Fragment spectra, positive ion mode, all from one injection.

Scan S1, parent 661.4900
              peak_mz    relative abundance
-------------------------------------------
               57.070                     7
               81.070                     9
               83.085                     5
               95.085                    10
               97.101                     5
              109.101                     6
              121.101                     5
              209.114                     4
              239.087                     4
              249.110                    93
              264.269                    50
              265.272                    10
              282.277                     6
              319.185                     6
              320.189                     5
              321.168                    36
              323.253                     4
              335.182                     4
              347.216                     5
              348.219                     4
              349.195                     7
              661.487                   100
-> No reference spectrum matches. No confident formula. Low-mass fragments fit 109.101 C8H13+, 97.101 C7H13+, 95.085 C7H11+, 83.085 C6H11+, 81.070 C6H9+, 57.070 C4H9+. RT 7.4 min.

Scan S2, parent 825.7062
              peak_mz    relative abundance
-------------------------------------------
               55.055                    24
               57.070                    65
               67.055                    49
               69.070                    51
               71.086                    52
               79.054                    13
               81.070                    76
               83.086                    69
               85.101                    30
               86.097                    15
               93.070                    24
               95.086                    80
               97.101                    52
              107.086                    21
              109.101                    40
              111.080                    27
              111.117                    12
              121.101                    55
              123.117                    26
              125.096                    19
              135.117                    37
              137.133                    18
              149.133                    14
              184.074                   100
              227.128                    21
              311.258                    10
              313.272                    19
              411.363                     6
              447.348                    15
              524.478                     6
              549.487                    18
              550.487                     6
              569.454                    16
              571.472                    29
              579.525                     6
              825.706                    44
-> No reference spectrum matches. No confident formula. Low-mass fragments fit 149.133 C11H17+, 137.133 C10H17+, 135.117 C10H15+, 123.117 C9H15+, 111.117 C8H15+, 109.101 C8H13+, 107.086 C8H11+, 97.101 C7H13+, 95.086 C7H11+, 93.070 C7H9+, 86.097 C5H12N+, 85.101 C6H13+, 83.086 C6H11+, 81.070 C6H9+, 79.054 C6H7+, 71.086 C5H11+, 69.070 C5H9+, 67.055 C5H7+, 57.070 C4H9+, 55.055 C4H7+. RT 7.5 min.

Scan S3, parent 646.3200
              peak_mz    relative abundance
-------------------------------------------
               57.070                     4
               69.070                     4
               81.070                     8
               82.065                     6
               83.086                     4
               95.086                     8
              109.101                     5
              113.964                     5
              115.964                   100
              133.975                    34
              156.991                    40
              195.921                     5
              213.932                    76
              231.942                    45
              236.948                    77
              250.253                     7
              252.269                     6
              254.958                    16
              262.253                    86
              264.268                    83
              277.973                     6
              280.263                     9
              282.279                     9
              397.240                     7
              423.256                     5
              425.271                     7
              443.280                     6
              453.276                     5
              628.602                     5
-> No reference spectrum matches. No confident formula. Low-mass fragments fit 95.086 C7H11+, 82.065 C5H8N+, 81.070 C6H9+. RT 7.1 min.

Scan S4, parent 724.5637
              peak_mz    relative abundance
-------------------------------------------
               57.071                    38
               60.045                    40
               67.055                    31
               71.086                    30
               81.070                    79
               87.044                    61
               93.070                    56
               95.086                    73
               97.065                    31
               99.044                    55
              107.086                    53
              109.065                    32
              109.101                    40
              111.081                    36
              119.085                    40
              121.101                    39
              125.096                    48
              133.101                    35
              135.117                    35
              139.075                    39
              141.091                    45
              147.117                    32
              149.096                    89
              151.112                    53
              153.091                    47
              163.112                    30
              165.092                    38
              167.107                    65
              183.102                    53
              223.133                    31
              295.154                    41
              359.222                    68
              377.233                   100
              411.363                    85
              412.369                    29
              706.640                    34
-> Ion formula probably C42H79NO6P+. This ion alone may not settle the call. (p = 0.72). RT 7.3 min.
Peak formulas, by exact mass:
  57.071 = C4H9+
  60.045 = C2H6NO+
  67.055 = C5H7+
  71.086 = C5H11+
  81.070 = C6H9+
  87.044 = C4H7O2+
  93.070 = C7H9+
  95.086 = C7H11+
  97.065 = C6H9O+
  99.044 = C5H7O2+
  107.086 = C8H11+
  109.065 = C7H9O+
  109.101 = C8H13+
  111.081 = C7H11O+
  119.085 = C9H11+
  135.117 = C10H15+
  139.075 = C8H11O2+
  141.091 = C8H13O2+
  147.117 = C11H15+
  149.096 = C10H13O+
  151.112 = C10H15O+
  153.091 = C9H13O2+
  163.112 = C11H15O+
  165.092 = C10H13O2+
  167.107 = C10H15O2+
  183.102 = C10H15O3+
  223.133 = C13H19O3+
  411.363 = C29H47O+

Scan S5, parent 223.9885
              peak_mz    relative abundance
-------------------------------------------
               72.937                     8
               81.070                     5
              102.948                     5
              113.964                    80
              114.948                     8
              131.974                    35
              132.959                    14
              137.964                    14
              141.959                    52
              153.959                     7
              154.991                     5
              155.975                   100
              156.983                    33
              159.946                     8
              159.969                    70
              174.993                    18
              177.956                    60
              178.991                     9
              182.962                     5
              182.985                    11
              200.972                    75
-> Likely inorganic or metal-containing ion. (p = 0.80). RT 7.1 min.

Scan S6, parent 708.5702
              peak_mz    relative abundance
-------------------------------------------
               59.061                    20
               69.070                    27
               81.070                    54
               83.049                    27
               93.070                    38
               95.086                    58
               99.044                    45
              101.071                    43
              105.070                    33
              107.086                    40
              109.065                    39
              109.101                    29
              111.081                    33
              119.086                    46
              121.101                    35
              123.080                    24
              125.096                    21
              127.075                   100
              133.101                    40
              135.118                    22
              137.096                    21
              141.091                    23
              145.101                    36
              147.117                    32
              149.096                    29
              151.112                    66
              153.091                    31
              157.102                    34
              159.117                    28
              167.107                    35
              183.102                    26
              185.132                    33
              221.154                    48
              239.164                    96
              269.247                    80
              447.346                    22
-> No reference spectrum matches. No confident formula. Low-mass fragments fit 159.117 C12H15+, 157.102 C12H13+, 147.117 C11H15+, 145.101 C11H13+, 135.118 C10H15+, 119.086 C9H11+, 111.081 C7H11O+, 109.101 C8H13+, 107.086 C8H11+, 105.070 C8H9+, 101.071 C4H9N2O+, 95.086 C7H11+, 93.070 C7H9+, 81.070 C6H9+, 69.070 C5H9+, 59.061 C2H7N2+. RT 7.1 min.

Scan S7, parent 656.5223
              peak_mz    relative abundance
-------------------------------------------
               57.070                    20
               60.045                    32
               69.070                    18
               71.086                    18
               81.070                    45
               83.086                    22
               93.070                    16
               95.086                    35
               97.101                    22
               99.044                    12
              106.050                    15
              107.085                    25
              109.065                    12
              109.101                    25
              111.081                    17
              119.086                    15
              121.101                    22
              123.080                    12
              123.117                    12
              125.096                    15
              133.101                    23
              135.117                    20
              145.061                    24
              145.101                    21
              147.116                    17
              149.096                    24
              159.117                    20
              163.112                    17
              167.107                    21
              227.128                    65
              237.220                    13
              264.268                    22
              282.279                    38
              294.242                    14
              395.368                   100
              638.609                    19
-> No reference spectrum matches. Formula candidates: C41H70NO5+ (score 0.34, explains 95%); C36H70N3O7+ (score 0.09, explains 91%). Low-mass fragments fit 163.112 C11H15O+, 159.117 C12H15+, 147.116 C11H15+, 145.101 C11H13+, 145.061 C5H9N2O3+, 135.117 C10H15+, 123.117 C9H15+, 119.086 C9H11+, 109.101 C8H13+, 109.065 C7H9O+, 107.085 C8H11+, 106.050 C3H8NO3+, 99.044 C5H7O2+, 97.101 C7H13+, 95.086 C7H11+, 93.070 C7H9+, 83.086 C6H11+, 81.070 C6H9+, 71.086 C5H11+, 69.070 C5H9+, 60.045 C2H6NO+, 57.070 C4H9+. RT 7.1 min.

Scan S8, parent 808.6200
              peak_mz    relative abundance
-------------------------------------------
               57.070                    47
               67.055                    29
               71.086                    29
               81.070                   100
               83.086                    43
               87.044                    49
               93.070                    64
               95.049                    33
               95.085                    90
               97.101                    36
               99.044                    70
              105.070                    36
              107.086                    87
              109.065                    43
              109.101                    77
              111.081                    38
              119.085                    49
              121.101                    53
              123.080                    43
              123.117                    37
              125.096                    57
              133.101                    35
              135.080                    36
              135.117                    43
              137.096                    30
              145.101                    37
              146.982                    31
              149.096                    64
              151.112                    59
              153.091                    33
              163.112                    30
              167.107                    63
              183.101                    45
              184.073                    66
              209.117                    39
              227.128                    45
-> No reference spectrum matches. No confident formula. Low-mass fragments fit 149.096 C10H13O+, 145.101 C11H13+, 135.117 C10H15+, 123.117 C9H15+, 119.085 C9H11+, 109.101 C8H13+, 107.086 C8H11+, 105.070 C8H9+, 97.101 C7H13+, 95.085 C7H11+, 93.070 C7H9+, 87.044 C4H7O2+, 83.086 C6H11+, 81.070 C6H9+, 71.086 C5H11+, 67.055 C5H7+, 57.070 C4H9+. RT 7.2 min.

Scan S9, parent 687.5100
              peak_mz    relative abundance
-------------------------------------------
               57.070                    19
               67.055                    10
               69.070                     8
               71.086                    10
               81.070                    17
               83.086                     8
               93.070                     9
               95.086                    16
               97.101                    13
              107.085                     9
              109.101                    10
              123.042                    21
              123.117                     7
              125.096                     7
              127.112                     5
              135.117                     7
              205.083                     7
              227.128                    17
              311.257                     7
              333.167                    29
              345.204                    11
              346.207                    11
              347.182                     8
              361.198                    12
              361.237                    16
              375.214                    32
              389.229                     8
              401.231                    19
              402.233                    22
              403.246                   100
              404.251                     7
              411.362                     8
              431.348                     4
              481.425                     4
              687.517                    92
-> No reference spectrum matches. No confident formula. Low-mass fragments fit 135.117 C10H15+, 127.112 C8H15O+, 123.117 C9H15+, 109.101 C8H13+, 107.085 C8H11+, 97.101 C7H13+, 95.086 C7H11+, 93.070 C7H9+, 83.086 C6H11+, 81.070 C6H9+, 71.086 C5H11+, 69.070 C5H9+, 67.055 C5H7+, 57.070 C4H9+. RT 7.4 min.

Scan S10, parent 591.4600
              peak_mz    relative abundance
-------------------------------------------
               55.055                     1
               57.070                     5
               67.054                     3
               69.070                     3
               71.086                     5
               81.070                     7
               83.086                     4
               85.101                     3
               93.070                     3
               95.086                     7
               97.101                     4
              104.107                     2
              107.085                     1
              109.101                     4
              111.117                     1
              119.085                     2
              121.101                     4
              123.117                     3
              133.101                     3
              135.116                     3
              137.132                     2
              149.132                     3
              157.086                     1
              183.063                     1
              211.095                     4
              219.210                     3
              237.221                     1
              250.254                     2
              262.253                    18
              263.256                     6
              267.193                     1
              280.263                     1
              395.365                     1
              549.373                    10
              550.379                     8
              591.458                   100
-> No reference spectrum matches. No confident formula. Low-mass fragments fit 149.132 C11H17+, 137.132 C10H17+, 135.116 C10H15+, 123.117 C9H15+, 119.085 C9H11+, 111.117 C8H15+, 109.101 C8H13+, 107.085 C8H11+, 104.107 C5H14NO+, 97.101 C7H13+, 95.086 C7H11+, 93.070 C7H9+, 85.101 C6H13+, 83.086 C6H11+, 81.070 C6H9+, 71.086 C5H11+, 69.070 C5H9+, 67.054 C5H7+, 57.070 C4H9+, 55.055 C4H7+. RT 7.4 min.

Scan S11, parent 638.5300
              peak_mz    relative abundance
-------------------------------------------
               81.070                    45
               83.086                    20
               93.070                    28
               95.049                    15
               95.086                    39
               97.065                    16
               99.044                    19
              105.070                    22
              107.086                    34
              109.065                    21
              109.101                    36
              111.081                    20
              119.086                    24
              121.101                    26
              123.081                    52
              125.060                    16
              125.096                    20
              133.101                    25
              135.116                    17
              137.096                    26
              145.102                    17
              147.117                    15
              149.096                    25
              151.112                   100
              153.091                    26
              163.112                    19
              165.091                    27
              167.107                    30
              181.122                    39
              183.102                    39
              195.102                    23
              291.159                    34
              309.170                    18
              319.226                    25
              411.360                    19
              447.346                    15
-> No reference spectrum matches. No confident formula. Low-mass fragments fit 163.112 C11H15O+, 147.117 C11H15+, 145.102 C11H13+, 137.096 C9H13O+, 135.116 C10H15+, 119.086 C9H11+, 109.101 C8H13+, 107.086 C8H11+, 105.070 C8H9+, 99.044 C5H7O2+, 95.086 C7H11+, 95.049 C6H7O+, 93.070 C7H9+, 83.086 C6H11+, 81.070 C6H9+. RT 7.1 min.

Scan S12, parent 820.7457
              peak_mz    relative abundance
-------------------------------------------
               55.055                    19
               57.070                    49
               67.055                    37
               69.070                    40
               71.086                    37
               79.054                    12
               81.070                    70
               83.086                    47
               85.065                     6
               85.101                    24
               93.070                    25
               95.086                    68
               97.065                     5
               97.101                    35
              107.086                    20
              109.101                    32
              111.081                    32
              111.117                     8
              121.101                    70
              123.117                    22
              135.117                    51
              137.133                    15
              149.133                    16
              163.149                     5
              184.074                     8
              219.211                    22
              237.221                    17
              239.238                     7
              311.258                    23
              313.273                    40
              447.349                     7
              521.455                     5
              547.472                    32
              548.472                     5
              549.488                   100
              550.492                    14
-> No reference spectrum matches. No confident formula. Low-mass fragments fit 149.133 C11H17+, 137.133 C10H17+, 135.117 C10H15+, 123.117 C9H15+, 111.117 C8H15+, 109.101 C8H13+, 107.086 C8H11+, 97.101 C7H13+, 97.065 C6H9O+, 95.086 C7H11+, 93.070 C7H9+, 85.101 C6H13+, 83.086 C6H11+, 81.070 C6H9+, 79.054 C6H7+, 71.086 C5H11+, 69.070 C5H9+, 67.055 C5H7+, 57.070 C4H9+, 55.055 C4H7+. RT 7.5 min.

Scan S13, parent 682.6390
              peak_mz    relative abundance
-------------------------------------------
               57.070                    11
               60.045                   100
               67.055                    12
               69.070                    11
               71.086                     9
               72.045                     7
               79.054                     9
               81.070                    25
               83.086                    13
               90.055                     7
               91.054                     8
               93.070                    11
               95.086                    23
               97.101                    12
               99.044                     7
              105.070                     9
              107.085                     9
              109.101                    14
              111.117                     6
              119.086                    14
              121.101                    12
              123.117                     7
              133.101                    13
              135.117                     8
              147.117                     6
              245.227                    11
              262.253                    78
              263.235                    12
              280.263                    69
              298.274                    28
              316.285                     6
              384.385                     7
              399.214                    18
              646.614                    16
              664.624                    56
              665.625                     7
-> Ion formula probably C42H84NO5+. A better scan would help confirm this. (p = 0.64). RT 7.4 min.
Peak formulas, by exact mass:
  57.070 = C4H9+
  60.045 = C2H6NO+
  67.055 = C5H7+
  69.070 = C5H9+
  71.086 = C5H11+
  72.045 = C3H6NO+
  79.054 = C6H7+
  81.070 = C6H9+
  83.086 = C6H11+
  90.055 = C3H8NO2+
  91.054 = C7H7+
  93.070 = C7H9+
  95.086 = C7H11+
  97.101 = C7H13+
  99.044 = C5H7O2+
  105.070 = C8H9+
  107.085 = C8H11+
  109.101 = C8H13+
  111.117 = C8H15+
  119.086 = C9H11+
  123.117 = C9H15+
  135.117 = C10H15+
  147.117 = C11H15+
  245.227 = C18H29+
  262.253 = C18H32N+
  280.263 = C18H34NO+
  298.274 = C18H36NO2+
  316.285 = C18H38NO3+
  384.385 = C24H50NO2+
  646.614 = C42H80NO3+ (loss of 2 H2O)
  664.624 = C42H82NO4+ (loss of H2O)

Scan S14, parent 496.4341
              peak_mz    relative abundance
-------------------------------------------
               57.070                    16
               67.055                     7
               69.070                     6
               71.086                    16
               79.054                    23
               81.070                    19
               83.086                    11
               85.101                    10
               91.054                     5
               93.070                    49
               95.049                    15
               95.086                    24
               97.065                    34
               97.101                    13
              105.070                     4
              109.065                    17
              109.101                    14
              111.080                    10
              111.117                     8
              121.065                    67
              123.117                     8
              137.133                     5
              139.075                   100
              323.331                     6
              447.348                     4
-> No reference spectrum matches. Formula candidates: C30H58NO4+ (score 0.63, explains 100%). Assuming C30H58NO4+: peaks explained: 323.331 C22H43O+, 139.075 C8H11O2+, 137.133 C10H17+, 123.117 C9H15+, 121.065 C8H9O+, 111.117 C8H15+, 111.080 C7H11O+, 109.101 C8H13+, 109.065 C7H9O+, 105.070 C8H9+, 97.101 C7H13+, 97.065 C6H9O+, 95.086 C7H11+, 95.049 C6H7O+, 93.070 C7H9+, 91.054 C7H7+, 85.101 C6H13+, 83.086 C6H11+, 81.070 C6H9+, 79.054 C6H7+, 71.086 C5H11+, 69.070 C5H9+, 67.055 C5H7+, 57.070 C4H9+. RT 7.1 min.

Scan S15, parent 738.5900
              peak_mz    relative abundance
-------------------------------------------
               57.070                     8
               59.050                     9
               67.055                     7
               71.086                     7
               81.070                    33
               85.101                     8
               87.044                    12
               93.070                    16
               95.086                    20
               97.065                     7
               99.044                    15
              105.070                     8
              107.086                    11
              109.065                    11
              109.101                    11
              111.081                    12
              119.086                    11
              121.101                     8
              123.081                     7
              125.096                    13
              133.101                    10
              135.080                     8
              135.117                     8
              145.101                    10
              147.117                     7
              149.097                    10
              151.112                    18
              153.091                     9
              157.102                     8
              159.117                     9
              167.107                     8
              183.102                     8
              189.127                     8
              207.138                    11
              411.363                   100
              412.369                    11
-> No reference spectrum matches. No confident formula. Low-mass fragments fit 159.117 C12H15+, 157.102 C12H13+, 149.097 C10H13O+, 147.117 C11H15+, 145.101 C11H13+, 135.117 C10H15+, 119.086 C9H11+, 111.081 C7H11O+, 109.101 C8H13+, 109.065 C7H9O+, 107.086 C8H11+, 105.070 C8H9+, 97.065 C6H9O+, 95.086 C7H11+, 93.070 C7H9+, 87.044 C4H7O2+, 85.101 C6H13+, 81.070 C6H9+, 71.086 C5H11+, 67.055 C5H7+, 59.050 C3H7O+, 57.070 C4H9+. RT 7.3 min.

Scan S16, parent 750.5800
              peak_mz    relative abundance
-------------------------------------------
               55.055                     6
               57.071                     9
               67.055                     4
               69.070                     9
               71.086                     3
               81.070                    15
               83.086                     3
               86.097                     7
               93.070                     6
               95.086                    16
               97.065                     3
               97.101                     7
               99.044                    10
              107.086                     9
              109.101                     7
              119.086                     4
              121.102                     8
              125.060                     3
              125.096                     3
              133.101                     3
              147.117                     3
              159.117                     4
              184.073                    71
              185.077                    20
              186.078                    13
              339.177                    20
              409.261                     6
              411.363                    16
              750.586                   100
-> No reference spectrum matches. No confident formula. Low-mass fragments fit 159.117 C12H15+, 119.086 C9H11+, 109.101 C8H13+, 107.086 C8H11+, 97.101 C7H13+, 95.086 C7H11+, 93.070 C7H9+, 86.097 C5H12N+, 81.070 C6H9+, 69.070 C5H9+, 67.055 C5H7+, 57.071 C4H9+, 55.055 C4H7+. RT 7.4 min.

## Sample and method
Species: Homo sapiens
Instrument: Q Exactive
Preparation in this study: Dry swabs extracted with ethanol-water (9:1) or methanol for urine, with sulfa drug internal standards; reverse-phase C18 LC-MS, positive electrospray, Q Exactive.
This injection: material: vagina; extract: ethanol-water (9:1); method: C18 positive ESI, Q Exactive; clinical group: healthy
Title: Amerindians UrbanizationGradient
Keywords: feces, urine, skin, urban
Repository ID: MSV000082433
